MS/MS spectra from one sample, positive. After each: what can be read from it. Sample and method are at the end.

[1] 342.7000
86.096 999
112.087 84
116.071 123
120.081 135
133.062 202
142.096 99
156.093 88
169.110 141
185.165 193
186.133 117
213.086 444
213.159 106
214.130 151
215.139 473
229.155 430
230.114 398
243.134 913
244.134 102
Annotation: Fragments with one fitting formula: 116.071 C5H10NO2+, 86.096 C5H12N+. Commonly read as 86.096 (leucine or isoleucine immonium), though other structures fit. Retention 2.5 min.

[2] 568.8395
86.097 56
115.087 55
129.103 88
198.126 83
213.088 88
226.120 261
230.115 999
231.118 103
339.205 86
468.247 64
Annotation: Fragments with one fitting formula: 115.087 C5H11N2O+, 86.097 C5H12N+. Retention 2.5 min.

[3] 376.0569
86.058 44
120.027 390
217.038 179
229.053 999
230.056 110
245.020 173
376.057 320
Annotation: No confident match or formula. Retention 2.6 min.

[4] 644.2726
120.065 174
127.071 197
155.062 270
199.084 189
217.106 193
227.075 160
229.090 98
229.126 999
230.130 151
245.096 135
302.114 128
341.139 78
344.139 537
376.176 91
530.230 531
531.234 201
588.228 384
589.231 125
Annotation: No annotation. Retention 2.7 min.

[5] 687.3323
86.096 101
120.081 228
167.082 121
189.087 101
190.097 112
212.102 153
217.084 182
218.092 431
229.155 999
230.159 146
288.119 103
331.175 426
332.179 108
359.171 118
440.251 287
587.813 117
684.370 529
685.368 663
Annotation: Fragments with one fitting formula: 86.096 C5H12N+. Retention 2.7 min.

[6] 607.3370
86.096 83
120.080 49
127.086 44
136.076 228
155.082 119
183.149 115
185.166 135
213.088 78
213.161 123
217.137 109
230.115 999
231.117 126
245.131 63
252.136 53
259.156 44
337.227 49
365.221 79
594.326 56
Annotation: Fragments with one fitting formula: 136.076 C8H10NO+, 86.096 C5H12N+. Commonly read as 136.076 (tyrosine immonium), though other structures fit. Retention 2.8 min.

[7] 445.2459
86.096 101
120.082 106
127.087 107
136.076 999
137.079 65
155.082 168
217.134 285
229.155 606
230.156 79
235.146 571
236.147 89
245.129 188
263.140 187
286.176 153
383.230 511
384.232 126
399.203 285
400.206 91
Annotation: Neutral losses: C2H6O to 399.203. Fragments with one fitting formula: 127.087 C6H11N2O+, 86.096 C5H12N+. Retention 2.8 min.

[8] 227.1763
86.097 567 C5H12N+
87.100 31
98.096 29 C6H12N+
114.091 143 C6H12NO+
154.162 97
182.156 139
183.159 45
199.181 132 C11H23N2O+
227.176 999 C12H23N2O2+ (precursor)
Annotation: Likely formula C12H22N2O2 ([M+H]+, ion C12H23N2O2+). Class: Carboxylic acids and derivatives. A better scan would help confirm this. Retention 2.8 min.
Possible structures for C12H22N2O2 [M+H]+ (probability): Cyclo(L-leucyl-leucyl), CC(C)CC1NC(=O)C(CC(C)C)NC1=O (0.30); Cyclo-(Leu-Ile), CCC(C)C1N=C(O)C(CC(C)C)N=C1O (0.09); cyclo(L-isoleucyl-isoleucyl), CCC(C)C1NC(=O)C(C(C)CC)NC1=O (0.05); other (0.56)

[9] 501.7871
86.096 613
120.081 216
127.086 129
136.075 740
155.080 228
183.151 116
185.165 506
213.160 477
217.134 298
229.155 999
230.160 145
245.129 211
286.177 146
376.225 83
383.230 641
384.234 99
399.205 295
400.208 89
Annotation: Fragments with one fitting formula: 86.096 C5H12N+. Commonly read as 86.096 (leucine or isoleucine immonium), though other structures fit. Retention 2.9 min.

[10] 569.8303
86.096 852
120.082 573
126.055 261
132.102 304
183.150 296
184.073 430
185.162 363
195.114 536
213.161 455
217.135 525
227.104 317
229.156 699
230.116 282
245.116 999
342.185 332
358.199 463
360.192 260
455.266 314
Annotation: Fragments with one fitting formula: 86.096 C5H12N+. Retention 2.9 min.

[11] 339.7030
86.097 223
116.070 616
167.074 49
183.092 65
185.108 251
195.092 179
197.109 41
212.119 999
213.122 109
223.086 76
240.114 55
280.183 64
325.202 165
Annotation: Fragments with one fitting formula: 116.070 C5H10NO2+, 86.097 C5H12N+. Commonly read as 86.097 (leucine or isoleucine immonium), though other structures fit. Retention 2.9 min.

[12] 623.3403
86.096 203 C5H12N+
120.082 326
136.074 130
183.150 136 C10H19N2O+
185.166 159 C10H21N2O+
195.113 150 C10H15N2O2+
212.103 266 C9H14N3O3+
213.161 281 C11H21N2O2+
217.131 160
227.102 256
229.155 999 C11H21N2O3+
230.112 161
245.120 140
281.150 166
326.208 145 C16H28N3O4+
342.185 147
344.180 161
606.313 185 C29H44N5O9+
Annotation: Ion formula probably C29H47N6O9+. Retention 2.9 min.

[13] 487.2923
105.070 54 C8H9+
116.070 51 C5H10NO2+
117.058 78
120.081 60
127.086 57 C6H11N2O+
130.066 73 C9H8N+
132.081 551 C9H10N+
133.083 52
188.144 602 C13H18N+
189.148 69
215.139 999 C10H19N2O3+
216.143 112
229.135 129 C14H17N2O+
245.166 248 C15H21N2O+
273.161 407 C16H21N2O2+
374.209 426
375.212 93
487.292 460 C26H39N4O5+ (precursor)
Annotation: Likely formula C26H38N4O5 ([M+H]+, ion C26H39N4O5+). Retention 2.9 min.

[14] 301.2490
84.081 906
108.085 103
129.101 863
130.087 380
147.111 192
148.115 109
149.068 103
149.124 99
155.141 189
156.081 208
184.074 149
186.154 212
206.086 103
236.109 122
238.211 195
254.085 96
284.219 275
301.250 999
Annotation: Likely formula C16H32N2O3 ([M+H]+, ion C16H33N2O3+). Retention 3.0 min.

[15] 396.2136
86.096 179 C5H12N+
126.093 150
140.071 127 C7H10NO2+
154.086 134 C8H12NO2+
154.123 196 C9H16NO+
194.118 341 C11H16NO2+
195.093 177 C13H11N2+
212.119 932 C13H14N3+
223.085 153 C11H13NO4+•
223.145 999 C12H19N2O2+
229.154 559 C11H21N2O3+
251.140 290 C13H19N2O3+
269.151 163 C13H21N2O4+
279.133 420 C14H19N2O4+
350.209 181 C18H28N3O4+
353.200 550
354.202 150
396.213 257 C19H30N3O6+ (precursor)
Annotation: Likely formula C19H29N3O6 ([M+H]+, ion C19H30N3O6+). A better scan would help confirm this. Retention 3.0 min.

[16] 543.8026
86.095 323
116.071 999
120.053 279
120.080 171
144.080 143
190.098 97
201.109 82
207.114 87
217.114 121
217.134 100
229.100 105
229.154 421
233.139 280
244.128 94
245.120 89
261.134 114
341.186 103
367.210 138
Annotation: Fragments with one fitting formula: 144.080 C10H10N+, 116.071 C5H10NO2+, 86.095 C5H12N+. Commonly read as 86.095 (leucine or isoleucine immonium), though other structures fit. Retention 3.0 min.

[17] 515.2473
104.052 23
116.069 27
120.080 48
138.050 24
148.061 22 C5H10NO4+
154.125 35
171.149 32 C9H19N2O+
217.133 43
229.155 54
245.113 54 C10H17N2O5+
249.081 37 C5H14N4NaO6+
319.127 261
320.130 69
348.161 30 C22H22NO3+
415.191 32
416.178 261
417.180 65
515.249 999 C24H36N4NaO7+ (precursor)
Annotation: Likely formula C24H36N4O7 ([M+Na]+, ion C24H36N4NaO7+). This ion alone may not settle the call. Retention 3.1 min.

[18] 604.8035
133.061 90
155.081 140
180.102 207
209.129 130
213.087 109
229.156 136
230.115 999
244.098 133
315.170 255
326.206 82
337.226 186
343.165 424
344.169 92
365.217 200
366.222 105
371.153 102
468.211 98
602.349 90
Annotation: Unassigned. Retention 3.1 min.

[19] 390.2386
86.095 42 C5H12N+
105.069 88 C8H9+
117.060 70
120.081 221
130.065 158 C9H8N+
131.072 60
132.081 420 C9H10N+
133.085 50
159.102 55 C8H15O3+
188.144 847 C13H18N+
189.146 112
231.151 87 C14H19N2O+
245.165 197 C15H21N2O+
246.167 43
273.160 295 C16H21N2O2+
277.155 999 C15H21N2O3+
278.157 141
390.239 582 C21H32N3O4+ (precursor)
Annotation: Ion formula probably C21H32N3O4+. Retention 3.1 min.

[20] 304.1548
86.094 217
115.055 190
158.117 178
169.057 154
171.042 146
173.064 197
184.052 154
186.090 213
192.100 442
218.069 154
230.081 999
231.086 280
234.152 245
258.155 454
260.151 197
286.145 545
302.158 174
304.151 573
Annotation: Neutral losses: H2O to 286.145. Fragments with one fitting formula: 115.055 C9H7+. Retention 3.1 min.

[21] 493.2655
124.077 64 C7H10NO+
138.057 78
154.123 71 C9H16NO+
194.118 999 C11H16NO2+
195.120 60
215.138 88 C10H19N2O3+
223.145 492 C12H19N2O2+
224.148 54
229.156 52 C11H21N2O3+
251.138 98 C13H19N2O3+
269.152 52
279.135 411 C14H19N2O4+
280.137 90
348.198 103 C23H26NO2+
376.188 196 C19H26N3O5+
377.195 89
447.258 139 C23H35N4O5+
493.266 124 C24H37N4O7+ (precursor)
Annotation: Likely formula C24H36N4O7 ([M+H]+, ion C24H37N4O7+). Retention 3.1 min.

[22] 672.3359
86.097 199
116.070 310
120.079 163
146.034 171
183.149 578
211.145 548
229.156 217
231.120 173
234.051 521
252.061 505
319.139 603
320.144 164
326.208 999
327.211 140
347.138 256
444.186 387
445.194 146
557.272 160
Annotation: Fragments with one fitting formula: 116.070 C5H10NO2+, 86.097 C5H12N+. Commonly read as 86.097 (leucine or isoleucine immonium), though other structures fit. Retention 3.1 min.

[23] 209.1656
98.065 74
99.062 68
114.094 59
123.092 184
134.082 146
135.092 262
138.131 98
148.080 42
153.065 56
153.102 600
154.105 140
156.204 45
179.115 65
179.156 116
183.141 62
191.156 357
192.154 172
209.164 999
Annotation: Ion formula C12H21N2O+; adduct and structure open. A better scan would help confirm this. Retention 3.1 min.

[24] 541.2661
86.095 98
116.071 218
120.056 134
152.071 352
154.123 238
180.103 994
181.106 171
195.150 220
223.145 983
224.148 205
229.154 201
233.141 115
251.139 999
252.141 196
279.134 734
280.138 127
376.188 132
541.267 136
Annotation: Fragments with one fitting formula: 116.071 C5H10NO2+. Retention 3.1 min.

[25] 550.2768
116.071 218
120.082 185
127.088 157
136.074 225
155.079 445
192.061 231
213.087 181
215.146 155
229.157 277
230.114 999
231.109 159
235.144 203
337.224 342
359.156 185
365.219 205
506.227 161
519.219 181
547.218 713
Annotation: Fragments with one fitting formula: 116.071 C5H10NO2+. Retention 3.1 min.

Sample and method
Species named by the depositors: Homo sapiens
Instrument: maXis
Preparation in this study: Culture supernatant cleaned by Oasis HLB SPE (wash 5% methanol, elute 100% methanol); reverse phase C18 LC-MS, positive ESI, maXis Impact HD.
Setting: anaerobic
Material: culture supernatant
Method: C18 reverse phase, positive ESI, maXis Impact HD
Strain: Bacteroides caccae CL03T12C61
Extract: SPE, 100% methanol elution
Medium: tryptic soy broth
Data set: HMP cultures full set
Tags: bacteria, cultures, gut
Accession: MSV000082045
